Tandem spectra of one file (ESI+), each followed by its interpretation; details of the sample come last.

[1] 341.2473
strong (>30%): 57.070 [C4H9+] 67.054 [C5H7+] 71.086 [C5H11+] 81.070 [C6H9+] 91.054 [C7H7+] 93.070 [C7H9+] 95.086 [C7H11+] 105.070 [C8H9+] 119.086 [C9H11+] 131.086 [C10H11+] 143.086 [C11H11+ (C12H22O2 lost)] 341.248 [C23H33O2+ (precursor)]
medium (5-30%): 79.054 [C6H7+] 117.070 [C9H9+]
Annotation?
Ion formula probably C23H33O2+. Estimated probability 0.57. Eluted at 3.2 min.

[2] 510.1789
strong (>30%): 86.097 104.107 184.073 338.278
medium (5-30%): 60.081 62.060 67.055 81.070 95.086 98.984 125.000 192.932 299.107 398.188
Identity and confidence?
Fragments with one fitting formula: 104.107 C5H14NO+, 95.086 C7H11+, 86.097 C5H12N+, 81.070 C6H9+, 67.055 C5H7+, 62.060 C2H8NO+, 60.081 C3H10N+. Often a marker: 104.107 (choline); isomers are possible. No confident formula. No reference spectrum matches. Eluted at 3.5 min.

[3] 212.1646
strong (>30%): 55.055 [C4H7+ (C8H15NO2 lost)] 69.070 [C5H9+ (C7H13NO2 lost)] 70.065 [C4H8N+ (C8H14O2 lost)] 81.070 [C6H9+ (C6H13NO2 lost)] 83.086 [C6H11+ (C6H11NO2 lost)] 93.070 [C7H9+ (C5H13NO2 lost)] 125.071 149.133 [C11H17+ (CH5NO2 lost)] 166.159 [C11H20N+ (CH2O2 lost)] 195.077 212.165 [C12H22NO2+ (precursor)]
medium (5-30%): 67.054 [C5H7+ (C7H15NO2 lost)] 107.086 [C8H11+ (C4H11NO2 lost)] 167.143 [C11H19O+ (CH3NO lost)]
Identity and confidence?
The ion is C12H22NO2+. This scan alone may not settle the call. Estimated probability 0.98. Eluted at 2.6 min.

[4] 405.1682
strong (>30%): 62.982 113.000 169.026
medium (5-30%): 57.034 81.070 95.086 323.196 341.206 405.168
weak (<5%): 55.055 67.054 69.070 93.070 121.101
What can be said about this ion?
Fragments with one fitting formula: 95.086 C7H11+, 81.070 C6H9+, 57.034 C3H5O+. No confident formula. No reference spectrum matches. Eluted at 3.3 min.

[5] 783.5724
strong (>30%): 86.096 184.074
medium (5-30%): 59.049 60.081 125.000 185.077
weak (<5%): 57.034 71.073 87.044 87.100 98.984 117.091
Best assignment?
Ion formula probably C42H82NNaO8P+. What was isolated is the M+1 isotope of that ion. Estimated probability 0.55. Eluted at 4.7 min.

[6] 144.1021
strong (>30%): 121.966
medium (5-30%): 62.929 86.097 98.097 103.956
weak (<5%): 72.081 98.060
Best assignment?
Ion formula probably C7H14NO2+. Much of the strong signal is not assigned to this ion. Eluted at 5.5 min.

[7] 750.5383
strong (>30%): 59.049 [C3H7O+]
medium (5-30%): 57.034 [C3H5O+] 86.096 [C5H12N+] 87.044 [C4H7O2+] 89.060 99.081 [C6H11O+] 115.076 [C6H11O2+] 117.091 [C6H13O2+] 133.086 175.133 [C9H19O3+] 184.074 233.175 [C12H25O4+]
weak (<5%): 81.070 [C6H9+] 125.000
What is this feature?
Tentatively the lipid PE O-36:3 (C41H78NO7P, [M+Na]+). This ion alone may not settle the call. Estimated probability 0.66. Eluted at 3.7 min.

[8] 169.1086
strong (>30%): 92.050 [C6H6N+ (CH7N3O lost)] 93.057 [C6H7N+•]
medium (5-30%): 59.061 [C2H7N2+ (C5H6N2O lost)] 65.039 [C5H5+ (C2H8N4O lost)] 83.060 [C4H7N2+ (C3H6N2O lost)] 98.071 [C4H8N3+ (C3H5NO lost)] 124.087 [C6H10N3+ (CH3NO lost)] 153.070
weak (<5%): 56.050 [C3H6N+ (C4H7N3O lost)] 70.065 72.081 81.045 [C4H5N2+ (C3H8N2O lost)] 84.045 [C4H6NO+ (C3H7N3 lost)] 125.071 [C6H9N2O+ (CH4N2 lost)]
Which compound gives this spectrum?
Ion formula probably C7H13N4O+. Estimated probability 0.85. Eluted at 4.2 min.

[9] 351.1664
strong (>30%): 70.065 [C4H8N+] 84.045 [C4H6NO+] 84.081 [C5H10N+] 86.097 [C5H12N+] 120.081 [C8H10N+]
medium (5-30%): 56.050 [C3H6N+] 60.045 [C2H6NO+] 72.081 [C4H10N+] 81.070 [C6H9+] 110.072 [C5H8N3+] 129.103 [C6H13N2O+] 147.077 [C5H11N2O3+] 158.092 [C6H12N3O2+ (C10H11NO3 lost)] 177.102 [C10H13N2O+ (C6H10N2O4 lost)]
Identity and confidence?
Ion formula probably C16H23N4O5+. Estimated probability 0.58. Eluted at 1.1 min.

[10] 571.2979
strong (>30%): 86.097 [C5H12N+] 104.107 [C5H14NO+] 184.074 [C5H15NO4P+]
medium (5-30%): 60.081 [C3H10N+] 87.100 105.110 125.000 [C2H6O4P+] 185.077
weak (<5%): 71.073 98.984 [H4O4P+]
Which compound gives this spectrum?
Ion formula probably C24H48N2O11P+. Estimated probability 0.63. Eluted at 2.9 min.

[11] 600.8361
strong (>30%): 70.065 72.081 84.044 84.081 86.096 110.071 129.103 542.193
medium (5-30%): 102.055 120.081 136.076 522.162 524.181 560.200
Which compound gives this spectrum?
Fragments with one fitting formula: 136.076 C8H10NO+, 129.103 C6H13N2O+, 120.081 C8H10N+, 110.071 C5H8N3+, 102.055 C4H8NO2+, 86.096 C5H12N+, 84.081 C5H10N+, 84.044 C4H6NO+, 72.081 C4H10N+, 70.065 C4H8N+. Often a marker: 120.081 (phenylalanine immonium), 110.071 (histidine immonium), 86.096 (leucine or isoleucine immonium); isomers are possible. No confident formula. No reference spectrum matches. Eluted at 5.9 min.

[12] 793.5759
strong (>30%): 59.050 [C3H7O+]
medium (5-30%): 57.034 [C3H5O+] 87.044 [C4H7O2+] 99.081 [C6H11O+] 115.076 [C6H11O2+] 117.091 [C6H13O2+] 175.133 [C9H19O3+] 184.074
weak (<5%): 86.097 108.086 157.123 [C9H17O2+] 233.175 [C12H25O4+]
What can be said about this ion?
Ion formula probably C46H82O8P+. This ion alone may not settle the call. Estimated probability 0.69. Eluted at 3.7 min.

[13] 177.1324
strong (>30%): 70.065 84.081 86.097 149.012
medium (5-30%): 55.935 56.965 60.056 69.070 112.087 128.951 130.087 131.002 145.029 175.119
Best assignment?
No confident formula. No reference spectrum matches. Eluted at 2.0 min.

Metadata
Organism: Mus musculus
MS platform: Q Exactive
Preparation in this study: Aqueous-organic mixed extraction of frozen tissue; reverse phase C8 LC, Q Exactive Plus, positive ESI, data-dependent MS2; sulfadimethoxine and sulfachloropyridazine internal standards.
Material: large intestine tissue
Method: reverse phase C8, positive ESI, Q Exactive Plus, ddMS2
Treatment: uninfected control
Setting: 5 cm from anus
Time: 12 days post infection
Health: healthy
Title: Mice GIMap Large-Intestine Positive
